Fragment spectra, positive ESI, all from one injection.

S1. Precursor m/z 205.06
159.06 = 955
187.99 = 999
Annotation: Tentative composition C7H13N2O3S+. RT 446 s. CE 35.

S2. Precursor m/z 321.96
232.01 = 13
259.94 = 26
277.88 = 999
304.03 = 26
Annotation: Reads as inorganic or metal-containing ion. RT 431 s. CE 35.

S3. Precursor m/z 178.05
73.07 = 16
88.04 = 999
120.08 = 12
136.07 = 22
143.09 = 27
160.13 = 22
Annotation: Tentative composition C6H12NO3S+. A better scan would help confirm this. RT 500 s. CE 35.
Structure candidates for C6H11NO3S [M+H]+, most likely first: 2-amino-3-prop-2-enylsulfinylpropanoic acid, C=CC[S+]([O-])CC(N)C(=O)O (0.26); S-(1-Propenyl)-cysteine sulfoxide, CC=C[S+]([O-])CC(N)C(=O)O (0.08); something else (0.66)

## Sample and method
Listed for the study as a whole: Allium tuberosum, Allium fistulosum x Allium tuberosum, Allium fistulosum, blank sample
Instrument: LTQ-FT (Thermo Fisher Scientific)
Run details: tissue: leaf; organism: Allium fistulosum x Allium tuberosum; cultivar: Nakamidori
Project: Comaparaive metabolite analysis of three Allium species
